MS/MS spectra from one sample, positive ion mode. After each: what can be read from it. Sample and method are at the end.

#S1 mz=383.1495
- 104.9618 | 9 H2NaO3S+
- 215.1802 | 18 C16H23+
- 283.1668 | 100
- 284.1696 | 7
- 285.1797 | 6
- 319.1337 | 11 C16H24NaO3S+ (CH2O2 + H2O lost)
- 365.1398 | 74 C17H26NaO5S+ (H2O lost)
- 366.1447 | 8
- 383.1549 | 15
Annotation: Best ion formula, uncertain: C17H28NaO6S+. Confidence 0.64. RT 218 s.

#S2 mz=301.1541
- 124.0757 | 15 C7H10NO+
- 135.0686 | 5
- 136.0763 | 6 C8H10NO+
- 148.0758 | 100 C9H10NO+
- 149.0825 | 6
- 227.1192 | 9
- 240.0912 | 6
- 241.0972 | 28 C14H13N2O2+ (C3H8O lost)
- 255.1130 | 56 C15H15N2O2+ (C2H6O lost)
- 256.1171 | 6
- 259.1453 | 5 C15H19N2O2+ (C2H2O lost)
- 273.1595 | 9 C16H21N2O2+ (CO lost)
- 283.1082 | 33
- 283.1422 | 5
- 301.1530 | 4 C17H21N2O3+ (precursor)
Annotation: The ion is C17H21N2O3+. This scan alone may not settle the call. Confidence 0.91. RT 218 s.

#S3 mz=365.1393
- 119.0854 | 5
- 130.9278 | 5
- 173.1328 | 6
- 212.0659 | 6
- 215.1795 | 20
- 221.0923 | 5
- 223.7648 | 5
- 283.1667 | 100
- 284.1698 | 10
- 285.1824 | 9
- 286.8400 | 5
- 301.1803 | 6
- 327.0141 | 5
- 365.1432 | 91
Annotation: By mass alone: 119.0854 C9H11+. RT 219 s.

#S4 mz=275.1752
- 55.0547 | 4 C4H7+
- 83.0858 | 8 C6H11+
- 95.0857 | 6 C7H11+
- 108.0810 | 8 C7H10N+
- 126.0915 | 12 C7H12NO+
- 150.0914 | 100 C9H12NO+
- 233.1656 | 5 C14H21N2O+ (C2H2O lost)
- 275.1737 | 17 C16H23N2O2+ (precursor)
Annotation: C16H23N2O2+; most likely C16H22N2O2 as [M+H]+. No structure assigned. Confidence 0.72. RT 219 s.

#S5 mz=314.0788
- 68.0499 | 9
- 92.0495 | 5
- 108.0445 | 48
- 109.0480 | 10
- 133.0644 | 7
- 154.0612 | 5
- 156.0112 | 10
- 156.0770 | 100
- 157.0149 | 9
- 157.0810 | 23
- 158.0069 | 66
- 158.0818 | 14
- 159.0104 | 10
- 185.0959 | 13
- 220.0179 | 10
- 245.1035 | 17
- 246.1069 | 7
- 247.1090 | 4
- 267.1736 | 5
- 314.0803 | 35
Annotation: By mass alone: 158.0818 C7H12NO3+, 156.0770 C6H10N3O2+, 154.0612 C6H8N3O2+, 108.0445 C6H6NO+, 92.0495 C6H6N+, 68.0499 C4H6N+. RT 220 s.

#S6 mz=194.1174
- 58.0656 | 18 C3H8N+
- 71.9522 | 16
- 107.0494 | 4 C7H7O+ (C4H9NO lost)
- 111.9685 | 8
- 112.9784 | 9
- 129.9790 | 4
- 130.9886 | 6
- 135.0441 | 58 C8H7O2+ (C3H9N lost)
- 136.0476 | 3
- 147.1171 | 6
- 194.1177 | 100 C11H16NO2+ (precursor)
Annotation: C11H16NO2+; most likely C11H16NO2 as [M]+. No structure assigned. Confidence 0.80. RT 222 s.
Possible structures for C11H16NO2 [M]+ (probability): 0.48 (4-carboxyphenyl)methyl-trimethylazanium, C[N+](C)(C)Cc1ccc(C(=O)O)cc1 | 0.03 (3-carboxyphenyl)methyl-trimethylazanium, C[N+](C)(C)Cc1cccc(C(=O)O)c1 | 0.49 something else

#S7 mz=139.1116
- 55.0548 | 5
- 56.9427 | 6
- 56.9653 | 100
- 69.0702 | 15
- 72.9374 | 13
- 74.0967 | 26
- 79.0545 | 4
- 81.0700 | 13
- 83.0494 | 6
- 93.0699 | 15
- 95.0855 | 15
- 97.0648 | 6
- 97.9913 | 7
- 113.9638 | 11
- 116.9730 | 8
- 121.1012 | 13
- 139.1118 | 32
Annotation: The ion is C9H15O+. Much of the strong signal is not assigned to this ion. RT 224 s.

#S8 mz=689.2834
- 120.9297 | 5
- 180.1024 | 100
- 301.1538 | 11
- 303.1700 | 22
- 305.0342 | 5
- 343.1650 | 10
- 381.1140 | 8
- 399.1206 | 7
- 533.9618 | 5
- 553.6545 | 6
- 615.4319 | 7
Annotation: Ranked ion formulas (unconfirmed): C39H42N2NaO8+ 0.22. RT 224 s.

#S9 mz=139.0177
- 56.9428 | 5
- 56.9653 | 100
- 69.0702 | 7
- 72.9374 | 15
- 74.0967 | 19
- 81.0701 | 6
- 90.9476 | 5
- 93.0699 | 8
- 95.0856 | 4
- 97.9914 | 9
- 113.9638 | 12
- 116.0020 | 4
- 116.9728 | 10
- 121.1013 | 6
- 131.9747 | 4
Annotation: Likely inorganic or metal-containing ion. Confidence 0.80. RT 225 s.

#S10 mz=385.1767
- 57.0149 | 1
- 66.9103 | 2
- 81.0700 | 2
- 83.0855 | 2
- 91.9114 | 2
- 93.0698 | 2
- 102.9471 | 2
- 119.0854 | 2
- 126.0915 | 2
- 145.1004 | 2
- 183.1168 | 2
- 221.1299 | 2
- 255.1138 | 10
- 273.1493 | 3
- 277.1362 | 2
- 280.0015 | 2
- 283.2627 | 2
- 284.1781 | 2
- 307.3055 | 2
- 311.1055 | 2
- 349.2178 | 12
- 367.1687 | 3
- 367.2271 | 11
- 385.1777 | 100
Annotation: By mass alone: 126.0915 C7H12NO+, 119.0854 C9H11+, 93.0698 C7H9+, 83.0855 C6H11+, 81.0700 C6H9+. RT 225 s.

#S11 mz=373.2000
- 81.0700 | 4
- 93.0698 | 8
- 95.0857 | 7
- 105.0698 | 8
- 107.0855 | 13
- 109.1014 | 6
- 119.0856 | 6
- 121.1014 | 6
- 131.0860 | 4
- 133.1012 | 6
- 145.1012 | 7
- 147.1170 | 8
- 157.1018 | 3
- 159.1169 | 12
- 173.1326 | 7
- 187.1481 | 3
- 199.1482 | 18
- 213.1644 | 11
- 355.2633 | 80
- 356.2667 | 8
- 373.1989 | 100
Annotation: C20H30NaO5+; most likely C20H30O5 as [M+Na]+. No structure assigned. RT 226 s.

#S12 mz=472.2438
- 124.0757 | 5 C7H10NO+
- 168.0656 | 6 C8H10NO3+
- 180.1019 | 100 C10H14NO2+
- 181.1060 | 4
- 303.1700 | 29 C17H23N2O3+
- 347.1602 | 27 C18H23N2O5+
Annotation: The ion is C25H34N3O6+. This scan alone may not settle the call. Confidence 0.91. RT 226 s.

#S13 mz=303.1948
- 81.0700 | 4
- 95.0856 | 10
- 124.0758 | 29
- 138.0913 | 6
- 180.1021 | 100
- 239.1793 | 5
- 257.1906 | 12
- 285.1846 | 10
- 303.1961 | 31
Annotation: Best ion formula, uncertain: C19H27O3+. This scan alone may not settle the call. Much of the strong signal is not assigned to this ion. RT 227 s.

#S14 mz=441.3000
- 109.1016 | 6 C8H13+
- 145.0287 | 24 C9H5O2+
- 145.1008 | 5 C11H13+
- 161.0962 | 4 C11H13O+
- 177.0548 | 100 C10H9O3+
- 178.0572 | 6
- 265.1559 | 27
- 441.3019 | 11 C28H41O4+ (precursor)
Annotation: Best ion formula, uncertain: C28H41O4+. This spectrum alone may not be enough to confirm it. Confidence 0.53. RT 227 s.

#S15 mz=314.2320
- 81.0703 | 28 C6H9+
- 95.0859 | 26 C7H11+
- 107.0857 | 19 C8H11+
- 109.1017 | 10 C8H13+
- 119.0863 | 20 C9H11+
- 121.1017 | 18 C9H13+
- 133.1017 | 23 C10H13+
- 145.1019 | 18 C11H13+
- 147.0810 | 22 C10H11O+
- 147.1176 | 25 C11H15+
- 159.1172 | 20 C12H15+
- 161.0971 | 22 C11H13O+
- 179.1073 | 10
- 187.1129 | 19
- 193.1230 | 10
- 209.1335 | 10
- 211.1127 | 21
- 212.1163 | 10
- 215.1798 | 100 C16H23+ (CH9NO4 lost)
- 233.1905 | 23 C16H25O+ (CH7NO3 lost)
- 243.1758 | 27
- 251.1803 | 10
- 261.1844 | 90 C17H25O2+ (2 H2O + NH3 lost)
- 267.1753 | 31
- 268.1790 | 28
- 269.1900 | 51
- 279.1956 | 40 C17H27O3+ (H2O + NH3 lost)
- 297.2225 | 9
Annotation: C17H32NO4+; most likely C17H28O4 as [M+NH4]+. No structure assigned. Confidence 0.88. RT 228 s.

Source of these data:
Sample origin: Rattus norvegicus
Acquired on: Q Exactive
Preparation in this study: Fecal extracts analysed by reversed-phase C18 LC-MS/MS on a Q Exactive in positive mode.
Material: feces
Setting: chronic disruption of rhythms
Treatment: control diet
Study: ONR Primary - Rat - fecal
Tags: ONR, Stool, metabolomics, sleep, GNPS
